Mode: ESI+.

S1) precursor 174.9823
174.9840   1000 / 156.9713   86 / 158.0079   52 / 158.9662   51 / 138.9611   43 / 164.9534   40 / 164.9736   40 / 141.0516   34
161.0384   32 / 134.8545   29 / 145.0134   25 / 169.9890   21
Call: Likely inorganic or metal-containing ion. This scan alone may not settle the call. Elutes at 114 s.

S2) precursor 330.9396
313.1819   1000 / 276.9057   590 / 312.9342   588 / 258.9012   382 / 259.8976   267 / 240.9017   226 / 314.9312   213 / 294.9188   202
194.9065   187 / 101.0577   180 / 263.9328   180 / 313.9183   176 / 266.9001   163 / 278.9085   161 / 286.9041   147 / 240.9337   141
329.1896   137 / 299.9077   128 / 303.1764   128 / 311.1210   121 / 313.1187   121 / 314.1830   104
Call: Neutral losses: 2 H2O to 294.9188, 3 H2O to 276.9057. No confident formula. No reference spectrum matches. Elutes at 115 s.

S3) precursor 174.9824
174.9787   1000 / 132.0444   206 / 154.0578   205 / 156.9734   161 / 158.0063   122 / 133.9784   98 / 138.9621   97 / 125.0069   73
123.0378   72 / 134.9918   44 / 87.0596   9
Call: Likely iron adduct ion: FeC6H8ONa+. This scan alone may not settle the call. Elutes at 118 s.

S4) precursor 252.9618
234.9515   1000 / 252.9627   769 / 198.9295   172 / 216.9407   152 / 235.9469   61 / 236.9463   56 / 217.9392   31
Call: Likely inorganic or metal-containing ion. Elutes at 120 s.

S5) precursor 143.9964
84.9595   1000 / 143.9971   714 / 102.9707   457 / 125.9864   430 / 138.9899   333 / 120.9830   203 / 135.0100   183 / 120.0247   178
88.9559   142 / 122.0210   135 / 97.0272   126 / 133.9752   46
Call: Likely inorganic or metal-containing ion. Elutes at 121 s.

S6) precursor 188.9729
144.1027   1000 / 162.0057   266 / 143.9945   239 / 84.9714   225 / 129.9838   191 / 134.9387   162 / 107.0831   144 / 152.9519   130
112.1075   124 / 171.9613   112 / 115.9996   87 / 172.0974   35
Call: Likely inorganic or metal-containing ion. This scan alone may not settle the call. Elutes at 122 s.

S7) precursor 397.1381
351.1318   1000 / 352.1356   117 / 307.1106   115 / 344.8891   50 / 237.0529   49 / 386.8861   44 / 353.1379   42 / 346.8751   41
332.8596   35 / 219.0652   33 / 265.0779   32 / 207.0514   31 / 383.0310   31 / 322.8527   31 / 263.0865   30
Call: Neutral losses: CH2O2 to 351.1318. Formula candidates: C16H21N4O8+ (score 0.09, explains 59%). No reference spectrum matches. Elutes at 123 s.

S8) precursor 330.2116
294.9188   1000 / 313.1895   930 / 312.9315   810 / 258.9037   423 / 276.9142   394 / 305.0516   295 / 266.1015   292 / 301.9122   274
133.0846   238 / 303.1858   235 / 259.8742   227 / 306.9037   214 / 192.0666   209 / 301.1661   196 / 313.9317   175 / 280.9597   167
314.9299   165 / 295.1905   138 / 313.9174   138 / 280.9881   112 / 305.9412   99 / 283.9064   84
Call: Ion formula probably C13H32NO8+. This ion alone may not settle the call. Much of the strong signal is not assigned to this ion. Elutes at 123 s.

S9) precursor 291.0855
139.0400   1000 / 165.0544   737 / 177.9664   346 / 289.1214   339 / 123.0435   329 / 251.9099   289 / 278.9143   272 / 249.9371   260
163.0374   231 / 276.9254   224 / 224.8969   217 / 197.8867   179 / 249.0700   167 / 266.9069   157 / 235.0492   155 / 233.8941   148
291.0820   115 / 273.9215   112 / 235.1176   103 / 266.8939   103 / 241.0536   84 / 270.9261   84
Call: C15H15O6+; most likely C15H14O6 as [M+H]+. No structure assigned. Much of the strong signal is not assigned to this ion. Elutes at 126 s.

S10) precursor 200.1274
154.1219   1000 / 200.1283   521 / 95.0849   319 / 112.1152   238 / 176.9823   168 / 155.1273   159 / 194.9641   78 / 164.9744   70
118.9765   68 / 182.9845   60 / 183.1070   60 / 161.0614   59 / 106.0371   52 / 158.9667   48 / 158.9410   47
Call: C10H18NO3+; most likely C10H17NO3 as [M+H]+. No structure assigned. This scan alone may not settle the call. Elutes at 126 s.
Peaks: 200.1283: C10H18NO3+ precursor; 154.1219: C9H16NO+ (CH2O2 lost); 95.0849: C7H11+
Possible structures for C10H17NO3 [M+H]+ (probability): 1-acetamido-4-methylcyclohexane-1-carboxylic acid, CC(=O)NC1(C(=O)O)CCC(C)CC1 (0.13); not listed (0.87)

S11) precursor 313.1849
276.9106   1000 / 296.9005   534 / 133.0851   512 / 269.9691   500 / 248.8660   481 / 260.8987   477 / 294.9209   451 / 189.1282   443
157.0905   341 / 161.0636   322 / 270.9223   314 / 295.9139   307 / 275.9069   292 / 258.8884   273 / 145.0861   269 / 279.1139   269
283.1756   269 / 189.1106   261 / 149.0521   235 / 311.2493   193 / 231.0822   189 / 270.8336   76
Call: Composition C13H29O8+; not identified further. This scan alone may not settle the call. Much of the strong signal is not assigned to this ion. Elutes at 127 s.

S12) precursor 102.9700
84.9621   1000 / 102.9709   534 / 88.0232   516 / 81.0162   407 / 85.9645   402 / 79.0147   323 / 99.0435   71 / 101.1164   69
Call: Likely inorganic or metal-containing ion. This scan alone may not settle the call. Elutes at 128 s.

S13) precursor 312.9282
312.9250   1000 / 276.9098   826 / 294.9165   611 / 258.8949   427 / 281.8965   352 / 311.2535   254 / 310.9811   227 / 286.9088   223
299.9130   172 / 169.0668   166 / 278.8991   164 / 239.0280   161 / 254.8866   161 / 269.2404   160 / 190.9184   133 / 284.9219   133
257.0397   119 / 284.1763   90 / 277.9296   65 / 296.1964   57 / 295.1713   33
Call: Neutral losses: H2O to 294.9165, 3 H2O to 258.8949. No confident formula. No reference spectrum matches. Elutes at 129 s.

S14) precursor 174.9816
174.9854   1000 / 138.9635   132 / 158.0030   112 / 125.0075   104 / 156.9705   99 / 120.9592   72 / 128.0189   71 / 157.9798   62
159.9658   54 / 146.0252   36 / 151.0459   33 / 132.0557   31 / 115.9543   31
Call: Likely inorganic or metal-containing ion. This scan alone may not settle the call. Elutes at 130 s.

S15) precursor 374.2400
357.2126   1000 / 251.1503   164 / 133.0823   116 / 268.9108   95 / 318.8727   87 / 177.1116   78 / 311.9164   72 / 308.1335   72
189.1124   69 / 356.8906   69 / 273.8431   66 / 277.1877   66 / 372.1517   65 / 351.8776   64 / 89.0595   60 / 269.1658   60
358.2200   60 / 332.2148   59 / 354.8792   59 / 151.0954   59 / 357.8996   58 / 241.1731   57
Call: C15H36NO9+; most likely C15H32O9 as [M+NH4]+. No structure assigned. Likely class: Glycerolipids. This scan alone may not settle the call. Elutes at 130 s.
Peaks: 357.2126: C15H33O9+ (NH3 lost); 189.1124: C9H17O4+; 177.1116: C8H17O4+; 151.0954: C6H15O4+; 89.0595: C4H9O2+
Possible structures for C15H32O9 [M+NH4]+ (probability): OCCOCCOCCOCCOCC(O)COCCOCCO (in silico) (0.05); 1,3-bis[2-[2-(2-hydroxyethoxy)ethoxy]ethoxy]propan-2-ol, OCCOCCOCCOCC(O)COCCOCCOCCO (0.05); OCCOCCOCCOCCOCCOCC(O)COCCO (in silico) (0.03); not listed (0.87)

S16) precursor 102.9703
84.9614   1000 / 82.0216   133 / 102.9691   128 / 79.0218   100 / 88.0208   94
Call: Likely inorganic or metal-containing ion. This scan alone may not settle the call. Elutes at 131 s.

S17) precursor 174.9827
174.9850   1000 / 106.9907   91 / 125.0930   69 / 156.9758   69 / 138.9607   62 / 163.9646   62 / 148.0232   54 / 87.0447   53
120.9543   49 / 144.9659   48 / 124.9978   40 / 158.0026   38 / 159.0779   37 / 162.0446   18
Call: Likely inorganic or metal-containing ion. This scan alone may not settle the call. Elutes at 131 s.

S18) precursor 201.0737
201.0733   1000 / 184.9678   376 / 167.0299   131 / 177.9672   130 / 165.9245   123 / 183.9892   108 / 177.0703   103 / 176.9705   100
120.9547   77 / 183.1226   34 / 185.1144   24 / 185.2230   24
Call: Likely inorganic or metal-containing ion. This scan alone may not settle the call. Elutes at 131 s.

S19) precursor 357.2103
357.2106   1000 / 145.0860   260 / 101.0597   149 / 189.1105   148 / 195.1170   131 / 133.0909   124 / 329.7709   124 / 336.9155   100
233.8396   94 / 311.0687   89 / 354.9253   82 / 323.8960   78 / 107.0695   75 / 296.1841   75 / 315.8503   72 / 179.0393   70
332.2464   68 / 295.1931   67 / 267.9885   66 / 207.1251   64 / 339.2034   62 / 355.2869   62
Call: Ion formula probably C15H33O9+. This scan alone may not settle the call. Elutes at 132 s.

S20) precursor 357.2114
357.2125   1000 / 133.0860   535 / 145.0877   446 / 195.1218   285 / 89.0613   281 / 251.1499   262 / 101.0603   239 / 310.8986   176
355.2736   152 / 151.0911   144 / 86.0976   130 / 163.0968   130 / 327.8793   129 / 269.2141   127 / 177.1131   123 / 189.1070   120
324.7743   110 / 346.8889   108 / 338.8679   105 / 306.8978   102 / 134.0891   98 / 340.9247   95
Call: Small ions: 89.0613 C4H9O2+, 86.0976 C5H12N+. Possible markers: 89.0613 (polyethylene glycol unit), 86.0976 (leucine or isoleucine immonium). No confident formula. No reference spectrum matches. Elutes at 133 s.

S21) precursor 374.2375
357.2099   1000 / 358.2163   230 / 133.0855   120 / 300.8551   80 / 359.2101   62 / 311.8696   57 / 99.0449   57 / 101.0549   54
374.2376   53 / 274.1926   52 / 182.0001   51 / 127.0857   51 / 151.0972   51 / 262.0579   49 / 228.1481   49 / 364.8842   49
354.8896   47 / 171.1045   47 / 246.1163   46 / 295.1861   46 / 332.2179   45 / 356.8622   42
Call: C15H36NO9+; most likely C15H32O9 as [M+NH4]+. No structure assigned. Likely class: Glycerolipids. This scan alone may not settle the call. Elutes at 134 s.
Peaks: 374.2376: C15H36NO9+ precursor; 357.2099: C15H33O9+ (NH3 lost); 151.0972: C6H15O4+; 133.0855: C6H13O3+; 99.0449: C5H7O2+
Possible structures for C15H32O9 [M+NH4]+ (probability): OCCOCCOCCOCCOCC(O)COCCOCCO (in silico) (0.05); 1,3-bis[2-[2-(2-hydroxyethoxy)ethoxy]ethoxy]propan-2-ol, OCCOCCOCCOCC(O)COCCOCCOCCO (0.05); OCCOCCOCCOCCOCCOCC(O)COCCO (in silico) (0.03); not listed (0.87)

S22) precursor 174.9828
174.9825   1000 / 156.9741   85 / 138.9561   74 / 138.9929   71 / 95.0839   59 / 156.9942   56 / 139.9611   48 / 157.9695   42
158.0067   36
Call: Likely inorganic or metal-containing ion. This scan alone may not settle the call. Elutes at 134 s.

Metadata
Sample origin: Homo sapiens
Instrument: maXis
Sample metadata: method: C18 reverse phase, ESI positive, maXis; clinical group: healthy; extract: ethanol-water 1:1; material: facial skin swab
Project: Shiseido skin samples
